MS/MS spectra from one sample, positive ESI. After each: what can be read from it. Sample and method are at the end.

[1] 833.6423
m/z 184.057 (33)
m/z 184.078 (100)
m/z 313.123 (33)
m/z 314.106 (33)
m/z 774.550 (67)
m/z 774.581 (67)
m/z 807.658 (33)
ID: Tentative composition C47H91N2NaO6P+. Another ion of the same compound would help confirm this. Retention 2.8 min.

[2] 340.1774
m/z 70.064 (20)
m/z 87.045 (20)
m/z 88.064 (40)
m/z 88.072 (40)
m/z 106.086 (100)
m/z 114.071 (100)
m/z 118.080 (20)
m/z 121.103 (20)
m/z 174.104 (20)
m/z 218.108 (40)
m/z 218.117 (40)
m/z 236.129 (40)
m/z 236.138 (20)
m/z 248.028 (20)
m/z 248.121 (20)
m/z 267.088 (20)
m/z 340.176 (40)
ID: Low-mass fragments fit 106.086 C4H12NO2+, 87.045 C4H7O2+, 70.064 C4H8N+. Commonly read as 70.064 (proline immonium), though other structures fit. Formula: undetermined. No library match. Retention 2.8 min.

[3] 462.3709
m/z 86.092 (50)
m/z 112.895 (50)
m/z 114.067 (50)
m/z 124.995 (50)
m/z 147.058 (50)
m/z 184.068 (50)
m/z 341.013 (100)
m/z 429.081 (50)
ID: Tentative composition C25H53NO4P+. Retention 2.8 min.

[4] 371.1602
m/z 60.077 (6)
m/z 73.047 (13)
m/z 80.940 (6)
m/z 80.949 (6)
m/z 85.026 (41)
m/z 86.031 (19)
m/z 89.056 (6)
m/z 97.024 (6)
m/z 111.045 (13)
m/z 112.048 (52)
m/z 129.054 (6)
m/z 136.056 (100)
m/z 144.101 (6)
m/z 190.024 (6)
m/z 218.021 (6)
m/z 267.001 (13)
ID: Tentative composition C20H23N2O5+. Another ion of the same compound would help confirm this. Much of the strong signal is not assigned to this ion. The spectrum may be mixed. Retention 2.9 min.

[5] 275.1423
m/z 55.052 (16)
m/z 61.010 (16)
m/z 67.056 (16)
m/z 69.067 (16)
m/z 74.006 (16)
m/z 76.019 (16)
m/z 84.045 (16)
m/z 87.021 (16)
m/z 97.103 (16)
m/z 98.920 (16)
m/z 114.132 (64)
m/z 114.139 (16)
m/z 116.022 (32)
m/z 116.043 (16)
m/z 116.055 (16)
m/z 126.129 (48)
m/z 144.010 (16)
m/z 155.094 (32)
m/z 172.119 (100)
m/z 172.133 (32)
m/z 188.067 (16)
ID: Low-mass fragments fit 126.129 C8H16N+, 84.045 C4H6NO+. Commonly read as 84.045 (glutamate or glutamine fragment), though other structures fit. Formula: undetermined. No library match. Retention 2.9 min.

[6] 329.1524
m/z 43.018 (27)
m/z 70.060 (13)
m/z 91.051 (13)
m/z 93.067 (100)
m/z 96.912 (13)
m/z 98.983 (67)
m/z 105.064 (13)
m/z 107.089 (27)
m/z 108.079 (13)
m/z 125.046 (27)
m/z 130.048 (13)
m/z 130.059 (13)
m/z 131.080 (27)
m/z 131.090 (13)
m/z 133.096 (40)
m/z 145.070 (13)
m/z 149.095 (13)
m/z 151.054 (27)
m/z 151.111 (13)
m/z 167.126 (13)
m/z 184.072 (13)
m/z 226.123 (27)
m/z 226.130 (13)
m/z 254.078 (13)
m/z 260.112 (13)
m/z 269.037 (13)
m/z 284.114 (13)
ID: Low-mass fragments fit 133.096 C5H13N2O2+, 131.080 C5H11N2O2+, 43.018 C2H3O+. Formula: undetermined. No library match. Retention 2.9 min.

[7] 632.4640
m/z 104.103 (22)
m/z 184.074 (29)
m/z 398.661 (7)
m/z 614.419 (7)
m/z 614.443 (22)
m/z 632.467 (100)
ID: Likely the lipid LPC 26:2 (C34H66NO7P, [M+H]+). Retention 3.0 min.

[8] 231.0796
m/z 43.016 (25)
m/z 56.049 (75) C3H6N+
m/z 61.010 (100) C2H5S+
m/z 82.025 (25)
m/z 86.003 (25)
m/z 87.023 (25)
m/z 109.071 (25)
m/z 118.056 (25)
m/z 124.111 (25) C8H14N+
m/z 131.059 (25) C8H7N2+
m/z 133.031 (50) C5H9O2S+
m/z 137.066 (100)
m/z 149.064 (25) C6H13O2S+
m/z 155.992 (25)
ID: Ion C9H15N2O3S+, likely [M+H]+ of C9H14N2O3S; structure open. Estimated probability 0.74. Retention 3.0 min.
Chance of each structure for C9H14N2O3S [M+H]+: 2-(3-cyanopropanoylamino)-4-methylsulfanylbutanoic acid, CSCCC(NC(=O)CCC#N)C(=O)O, p=0.17; other, p=0.83

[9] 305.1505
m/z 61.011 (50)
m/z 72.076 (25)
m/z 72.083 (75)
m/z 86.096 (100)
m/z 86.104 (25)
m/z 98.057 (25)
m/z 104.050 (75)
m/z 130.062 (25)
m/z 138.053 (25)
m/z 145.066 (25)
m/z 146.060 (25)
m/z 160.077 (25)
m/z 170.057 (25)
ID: Low-mass fragments fit 104.050 C7H6N+, 86.096 C5H12N+. Commonly read as 86.096 (leucine or isoleucine immonium), though other structures fit. Formula: undetermined. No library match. Retention 3.0 min.

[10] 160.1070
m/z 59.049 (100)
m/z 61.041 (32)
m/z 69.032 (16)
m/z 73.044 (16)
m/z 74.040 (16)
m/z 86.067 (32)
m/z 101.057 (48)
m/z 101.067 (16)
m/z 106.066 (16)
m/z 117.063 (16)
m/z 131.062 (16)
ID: Low-mass fragments fit 59.049 C3H7O+. Formula: undetermined. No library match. Retention 3.0 min.

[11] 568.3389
m/z 104.107 (84) C5H14NO+
m/z 184.072 (100)
m/z 550.313 (18)
ID: Composition C28H52NNaO7P+; not identified further. Class: Glycerophospholipids. Another ion of the same compound would help confirm this. Estimated probability 0.98. Retention 3.1 min.

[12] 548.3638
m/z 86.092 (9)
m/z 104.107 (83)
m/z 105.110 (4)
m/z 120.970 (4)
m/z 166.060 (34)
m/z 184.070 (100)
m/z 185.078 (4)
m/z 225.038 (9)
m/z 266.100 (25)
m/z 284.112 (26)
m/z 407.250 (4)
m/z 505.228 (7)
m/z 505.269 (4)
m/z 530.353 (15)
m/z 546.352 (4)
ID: Losses from the precursor: H2O to 530.353. Low-mass fragments fit 104.107 C5H14NO+. Commonly read as 104.107 (choline), though other structures fit. Formula: undetermined. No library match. Retention 3.1 min.

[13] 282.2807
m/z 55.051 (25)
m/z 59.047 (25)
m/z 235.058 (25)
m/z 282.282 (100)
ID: Tentative composition C18H36NO+. May be an in-source fragment. Retention 3.1 min.

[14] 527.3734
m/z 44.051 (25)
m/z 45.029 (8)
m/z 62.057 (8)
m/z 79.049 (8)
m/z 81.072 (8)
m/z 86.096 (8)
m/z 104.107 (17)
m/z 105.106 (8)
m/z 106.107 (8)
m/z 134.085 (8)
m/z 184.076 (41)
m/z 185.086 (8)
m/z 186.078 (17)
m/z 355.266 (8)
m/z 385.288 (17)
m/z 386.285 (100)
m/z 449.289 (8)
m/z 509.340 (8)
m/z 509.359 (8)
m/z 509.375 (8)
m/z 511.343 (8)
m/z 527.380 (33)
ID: Low-mass fragments fit 104.107 C5H14NO+, 86.096 C5H12N+. Commonly read as 104.107 (choline), though other structures fit. Formula: undetermined. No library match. Retention 3.1 min.

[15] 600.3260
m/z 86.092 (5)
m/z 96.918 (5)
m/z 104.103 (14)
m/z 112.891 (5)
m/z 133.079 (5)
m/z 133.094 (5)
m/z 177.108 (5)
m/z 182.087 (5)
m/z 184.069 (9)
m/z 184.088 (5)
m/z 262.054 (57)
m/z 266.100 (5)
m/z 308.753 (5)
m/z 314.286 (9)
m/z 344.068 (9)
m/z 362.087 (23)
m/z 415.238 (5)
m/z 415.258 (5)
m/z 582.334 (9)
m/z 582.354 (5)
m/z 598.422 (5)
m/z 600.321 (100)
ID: Tentative composition C28H52NNaO9P+. Another ion of the same compound would help confirm this. Retention 3.1 min.

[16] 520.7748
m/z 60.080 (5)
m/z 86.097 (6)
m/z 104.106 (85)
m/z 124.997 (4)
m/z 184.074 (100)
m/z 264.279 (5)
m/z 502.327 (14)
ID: Low-mass fragments fit 104.106 C5H14NO+, 86.097 C5H12N+, 60.080 C3H10N+. Commonly read as 104.106 (choline), though other structures fit. Formula: undetermined. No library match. Retention 3.1 min.

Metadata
Organism: Homo sapiens
Mass spectrometer: ABI Sciex 6600 TripleTOF
Material: Cultured cells
Strain: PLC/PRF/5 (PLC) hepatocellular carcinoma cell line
Genotype: wild type
Sample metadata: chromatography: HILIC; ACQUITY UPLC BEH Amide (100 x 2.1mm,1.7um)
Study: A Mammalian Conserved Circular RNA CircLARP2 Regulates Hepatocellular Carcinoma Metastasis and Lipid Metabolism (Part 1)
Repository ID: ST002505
